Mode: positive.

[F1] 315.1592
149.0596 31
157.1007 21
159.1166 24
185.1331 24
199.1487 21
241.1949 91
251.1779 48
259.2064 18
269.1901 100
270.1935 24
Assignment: Ion formula probably C19H23O4+. The call may need more than this one scan. Eluted at 274 s.

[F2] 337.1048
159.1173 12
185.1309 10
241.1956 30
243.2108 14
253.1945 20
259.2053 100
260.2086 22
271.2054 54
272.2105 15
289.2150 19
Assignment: Composition C18H18NaO5+; not identified further. This ion alone may not settle the call. Much of the strong signal is not assigned to this ion. Eluted at 313 s.

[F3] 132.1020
69.0707 11 C5H9+ (CH5NO2 lost)
84.0461 7
84.0814 31 C5H10N+ (CH4O2 lost)
85.0849 5
86.0974 100 C5H12N+ (CH2O2 lost)
Assignment: Likely formula C6H13NO2 ([M+H]+, ion C6H14NO2+). A better scan would help confirm this. Estimated probability 0.93. Eluted at 22 s.
Structure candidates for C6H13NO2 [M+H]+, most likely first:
- Leucine, CC(C)CC(N)C(=O)O 5%
- Isoleucine, CCC(C)C(N)C(=O)O 5%
- none of these 90%

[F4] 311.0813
92.0500 19 C6H6N+ (piece *c1ccc(N)cc1)
108.0449 37 C6H6NO+
154.0619 11 C6H8N3O2+ (piece *Nc1cc(OC)nc(OC)n1)
155.0689 9
156.0112 43 C6H6NO2S+ (piece *S(=O)(=O)c1ccc(N)cc1)
156.0770 100 C6H10N3O2+ (piece *Nc1cc(OC)nc(OC)n1)
173.0579 9
218.0245 9
245.1032 12 C12H13N4O2+ (H2O2S lost)
311.0820 17 precursor
Assignment: Likely Sulfadimethoxine, COc1cc(NS(=O)(=O)c2ccc(N)cc2)nc(OC)n1 (C12H14N4O4S, [M+H]+). Estimated probability 0.79. Eluted at 263 s.
Structure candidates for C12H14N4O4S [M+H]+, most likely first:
- Sulfadimethoxine, COc1cc(NS(=O)(=O)c2ccc(N)cc2)nc(OC)n1 79%
- sulphamoprine, COc1cc(OC)nc(NS(=O)(=O)c2ccc(N)cc2)n1 9%
- Sulfadoxine, COc1ncnc(NS(=O)(=O)c2ccc(N)cc2)c1OC 5%
- none of these 7%

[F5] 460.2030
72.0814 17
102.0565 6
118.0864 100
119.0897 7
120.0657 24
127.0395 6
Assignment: Fragments with one fitting formula: 127.0395 C6H7O3+, 120.0657 C4H10NO3+, 118.0864 C5H12NO2+. Eluted at 20 s.

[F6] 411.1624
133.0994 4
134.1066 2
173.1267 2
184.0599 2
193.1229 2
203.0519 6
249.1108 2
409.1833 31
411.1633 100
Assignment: Likely formula C18H28O9 ([M+Na]+, ion C18H28NaO9+). Eluted at 192 s.

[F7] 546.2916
121.1017 9 C9H13+
132.1023 14 C6H14NO2+
147.1168 100 C11H15+
148.1203 12
165.1277 28 C11H17O+
175.1113 10 C12H15O+
193.1224 75 C12H17O2+
194.1251 10
306.2079 9
324.2163 44 C18H30NO4+
Assignment: Likely formula C26H43NO11 ([M+H]+, ion C26H44NO11+). Estimated probability 0.82. Eluted at 257 s.

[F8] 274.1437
124.0757 19 C7H10NO+ (piece *C=CC(=O)N1CCCC1)
135.0446 100 C8H7O2+ methylenedioxybenzyl or methoxybenzoyl
136.0492 5
274.1425 24 precursor
Assignment: Likely Piperamide-C5:1, O=C(C=CCCc1ccc2c(c1)OCO2)N1CCCC1 (C16H19NO3, [M+H]+). Estimated probability 0.71. Eluted at 332 s.
Structure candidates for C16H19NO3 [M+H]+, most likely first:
- Piperamide-C5:1, O=C(C=CCCc1ccc2c(c1)OCO2)N1CCCC1 71%
- none of these 29%

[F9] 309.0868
205.0749 5
206.0838 19 C14H10N2+•
207.0908 8 C14H11N2+
232.0624 4
235.0875 6 C15H11N2O+ (C2H2O3 lost)
263.0812 100 C16H11N2O2+ (CH2O2 lost)
264.0846 19
281.0919 13 C16H13N2O3+ (CO lost)
309.0883 7 precursor
Assignment: Likely Flazin, O=C(O)c1cc2c([nH]c3ccccc32)c(-c2ccc(CO)o2)n1 (C17H12N2O4, [M+H]+). Class: Harmala alkaloids. Estimated probability 0.81. Eluted at 275 s.
Structure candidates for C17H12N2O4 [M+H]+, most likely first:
- Flazin, O=C(O)c1cc2c([nH]c3ccccc32)c(-c2ccc(CO)o2)n1 81%
- none of these 19%

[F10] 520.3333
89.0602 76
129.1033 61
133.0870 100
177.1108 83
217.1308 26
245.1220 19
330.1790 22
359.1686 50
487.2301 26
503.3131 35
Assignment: Composition C22H50NO12+; not identified further. Eluted at 224 s.

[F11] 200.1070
81.0346 4
106.0653 14 C7H8N+ (C6H6O lost)
107.0728 19 C7H9N+•
108.0446 20 C6H6NO+ (C7H8 lost)
109.0524 100 C6H7NO+•
110.0568 6
185.0828 8
200.1065 27 precursor
Assignment: [M+H]+ of C13H13NO; a weak lead is 3-(4-methylanilino)phenol, Cc1ccc(Nc2cccc(O)c2)cc1 or something close to it. Estimated probability 0.50. Eluted at 337 s.

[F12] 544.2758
121.1016 9 C9H13+
147.1169 100 C11H15+
148.1205 12
165.1277 35 C11H17O+
175.1118 11 C12H15O+
193.1227 90 C12H17O2+
194.1262 10
304.1903 8 C18H26NO3+
322.2018 40 C18H28NO4+
323.2052 8
Assignment: Ion formula probably C26H42NO11+. Estimated probability 0.59. Eluted at 244 s.

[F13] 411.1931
117.0332 7 C8H5O+
119.0486 4 C8H7O+ (piece *C=Cc1ccc(O)cc1)
145.0278 44 C9H5O2+
147.0452 49
148.0464 6
149.0610 5
177.0548 100 C10H9O3+ feruloyl acylium
178.0585 13
218.1190 4
235.1429 10
Assignment: Likely COc1cc(C=CC(=O)NCCCCNC(=O)C=Cc2ccc(O)cc2)ccc1O (C23H26N2O5, [M+H]+). Class: Cinnamic acids and derivatives. A better scan would help confirm this. Estimated probability 0.71. Eluted at 270 s.
Structure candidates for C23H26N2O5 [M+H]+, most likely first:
- COc1cc(C=CC(=O)NCCCCNC(=O)C=Cc2ccc(O)cc2)ccc1O 71%
- none of these 29%

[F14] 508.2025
120.0806 91 C8H10N+
121.0838 9
149.0589 6 C9H9O2+
166.0862 100 C9H12NO2+
167.0892 12
Assignment: Ion formula probably C21H34NO13+. This ion alone may not settle the call. Estimated probability 0.54. Eluted at 30 s.

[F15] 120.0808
77.0395 24 C6H5+ (C2H5N lost)
91.0547 32 C7H7+ (CH3N lost)
95.0499 36
102.0458 7
103.0547 100 C8H7+ (NH3 lost)
104.0589 17
105.0446 64
106.0483 4
118.0649 10
120.0802 23 precursor
Assignment: Composition C8H10N+; not identified further. A better scan would help confirm this. Estimated probability 0.98. Eluted at 31 s.

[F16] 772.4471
592.3848 15 C33H54NO8+
593.3954 5
754.4373 100 C39H64NO13+ (H2O lost)
755.4402 44
756.4436 12
772.4494 9 precursor
Assignment: Likely formula C39H65NO14 ([M+H]+, ion C39H66NO14+). Estimated probability 0.80. Eluted at 227 s.

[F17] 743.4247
85.0287 28 C4H5O2+
129.0553 86 C6H9O3+
147.0651 57 C6H11O4+
149.1316 40 C11H17+
159.1157 32
215.1799 27 C16H23+
239.0919 35 C12H15O5+
271.2417 100 C20H31+
383.1455 81
417.2981 60
Assignment: Likely formula C38H62O14 ([M+H]+, ion C38H63O14+). Class: Prenol lipids. Estimated probability 0.76. Eluted at 341 s.

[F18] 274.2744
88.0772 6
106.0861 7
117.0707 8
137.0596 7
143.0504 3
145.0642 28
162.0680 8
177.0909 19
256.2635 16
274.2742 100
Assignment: Composition C16H36NO2+; not identified further. Eluted at 345 s.

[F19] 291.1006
73.0117 6
84.0448 25 C4H6NO+
99.0266 9 C5H7S+
116.0530 14 C5H10NS+
130.0507 11 C5H8NO3+
145.0319 100 C6H9O2S+
146.0351 7
147.0278 6
162.0596 16
228.0694 4 C10H14NO3S+ (CH5NO2 lost)
Assignment: [M+H]+ of C11H18N2O5S; best candidate, uncertain: CC=CSCC(NC(=O)CCC(N)C(=O)O)C(=O)O. Class: Carboxylic acids and derivatives. Estimated probability 0.65. Eluted at 66 s.
Structure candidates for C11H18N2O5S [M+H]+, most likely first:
- CC=CSCC(NC(=O)CCC(N)C(=O)O)C(=O)O 65%
- none of these 35%

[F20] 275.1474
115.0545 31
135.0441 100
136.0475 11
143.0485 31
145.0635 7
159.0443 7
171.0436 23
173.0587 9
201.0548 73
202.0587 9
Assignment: Composition C16H20NO3+; not identified further. Class: Benzodioxoles. What was isolated is the M+1 isotope of that ion. Estimated probability 0.96. Eluted at 352 s.

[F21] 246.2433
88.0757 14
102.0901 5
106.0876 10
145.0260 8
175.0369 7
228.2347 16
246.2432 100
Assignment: Composition C14H32NO2+; not identified further. A better scan would help confirm this. Eluted at 303 s.

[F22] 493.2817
155.1176 19 C8H15N2O+
214.1933 6
229.2020 14 C11H25N4O+
251.0702 16 C16H11O3+
265.0865 66 C17H13O3+
266.0905 15
419.1972 7 C25H27N2O4+ (C3H10N2 lost)
450.2349 5
464.2550 9 C27H34N3O4+ (CH3N lost)
493.2812 100 precursor
Assignment: [M+H]+ of C28H36N4O4; a weak lead is O=C1C2c3cc(ccc3OC2c2ccc(O)cc2)C2CC(O)=NCCCN1CCCCNCCCN2 or something close to it. Estimated probability 0.51. Eluted at 209 s.
Structure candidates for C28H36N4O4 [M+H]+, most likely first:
- O=C1C2c3cc(ccc3OC2c2ccc(O)cc2)C2CC(O)=NCCCN1CCCCNCCCN2 35%
- O=C1CC2NCCCNCCCCN(CCCN1)C(=O)C=Cc1ccc(O)c(c1)Oc1ccc2cc1 12%
- O=C1CC2NCCCNCCCCN(CCCN1)C(=O)C1c3c(cccc32)OC1c1ccc(O)cc1 11%
- O=C1CC2NCCCCNCCCN(CCCN1)C(=O)C1c3cc2ccc3OC1c1ccc(O)cc1 6%
- none of these 36%

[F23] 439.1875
201.0550 100 C12H9O3+
202.0589 14
256.0593 54
291.0670 13
298.1063 17
323.0924 59 C19H15O5+
324.0941 14
422.1591 40 C24H24NO6+ (NH3 lost)
423.1605 10
439.1871 37 precursor
Assignment: Likely formula C24H26N2O6 ([M+H]+, ion C24H27N2O6+). Estimated probability 0.84. Eluted at 226 s.

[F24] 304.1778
91.0559 9
120.0789 17
172.1115 10 C12H14N+
175.0878 17
200.1080 18 C13H14NO+
217.1322 56 C11H15N5+•
245.1279 100 C14H17N2O2+ (CH5N3 lost)
246.1314 19
287.1512 11 C15H19N4O2+ (NH3 lost)
304.1746 27 precursor
Assignment: [M+H]+ of C15H21N5O2; probably N=C(N)NCCCC1NC(=O)C(Cc2ccccc2)NC1=O or a near isomer. Estimated probability 0.74. Eluted at 55 s.
Structure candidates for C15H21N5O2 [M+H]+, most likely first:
- N=C(N)NCCCC1NC(=O)C(Cc2ccccc2)NC1=O 74%
- none of these 26%

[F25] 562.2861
130.0861 18 C6H12NO2+
147.1170 100 C11H15+
148.0974 21 C6H14NO3+
148.1193 11
165.1274 34 C11H17O+
193.1223 97 C12H17O2+
194.1258 15
322.2015 63 C18H28NO4+
323.2053 14
340.2125 32 C18H30NO5+
Assignment: Ion formula probably C26H44NO12+. Estimated probability 0.72. Eluted at 213 s.

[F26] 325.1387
120.0797 5
145.0478 4
147.0890 11
173.0699 13
175.0885 14
176.0925 4
191.0815 100 C10H11N2O2+
192.0851 9
282.0879 6
297.1124 6
Assignment: [M+H]+ of C15H20N2O6; best candidate, uncertain: Quinoxalinedione + 2Methyl +, Cc1cc2[nH]c(=O)c(=O)n(CC(O)C(O)C(O)CO)c2cc1C. A better scan would help confirm this. Estimated probability 0.68. Eluted at 195 s.
Structure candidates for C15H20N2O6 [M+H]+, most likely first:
- Quinoxalinedione + 2Methyl +, Cc1cc2[nH]c(=O)c(=O)n(CC(O)C(O)C(O)CO)c2cc1C 68%
- Cc1cc2[nH]c(=O)c(=O)[nH]c2c(CC(O)C(O)C(O)CO)c1C 4%
- none of these 28%

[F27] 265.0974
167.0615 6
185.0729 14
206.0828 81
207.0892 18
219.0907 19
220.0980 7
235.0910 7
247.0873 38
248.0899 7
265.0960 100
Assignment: Ion formula probably C16H13N2O2+. The call may need more than this one scan. Eluted at 237 s.

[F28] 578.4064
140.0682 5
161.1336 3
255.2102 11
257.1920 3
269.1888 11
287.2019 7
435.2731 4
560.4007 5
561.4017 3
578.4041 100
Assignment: Ion formula probably C33H56NO7+. Eluted at 274 s.

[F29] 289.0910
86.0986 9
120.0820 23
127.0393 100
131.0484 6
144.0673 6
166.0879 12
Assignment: Fragments with one fitting formula: 127.0393 C6H7O3+. Ranked ion formulas (unconfirmed): C12H17O8+ 0.10. Eluted at 33 s.

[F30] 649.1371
303.0473 10 C13H12NaO7+
325.0327 10 C15H10NaO7+
337.1085 11
377.0175 5 C7H14NaO16+
395.0259 8 C16H11O12+
487.0851 73 C21H20NaO12+
488.0912 20
503.0507 5
521.0596 7
649.1365 100 precursor
Assignment: [M+Na]+ of C27H30O17; a weak lead is q-Gal-glu, O=c1c(OC2OC(CO)C(O)C(O)C2O)c(-c2ccc(O)c(O)c2)oc2cc(OC3OC(CO)C(O)C(O)C3O)cc(O)c12 or something close to it. Estimated probability 0.52. Eluted at 212 s.
Structure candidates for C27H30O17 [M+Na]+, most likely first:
- q-Gal-glu, O=c1c(OC2OC(CO)C(O)C(O)C2O)c(-c2ccc(O)c(O)c2)oc2cc(OC3OC(CO)C(O)C(O)C3O)cc(O)c12 10%
- none of these 90%

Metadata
Source given for the study: food metagenome
Instrument: maXis
Preparation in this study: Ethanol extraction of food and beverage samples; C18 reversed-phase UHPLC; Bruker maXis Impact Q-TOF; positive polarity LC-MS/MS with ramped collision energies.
Material: food and beverage
Method: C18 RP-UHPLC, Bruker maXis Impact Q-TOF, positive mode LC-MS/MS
Extract: ethanol
Project: Global Foodomics dataset 3500
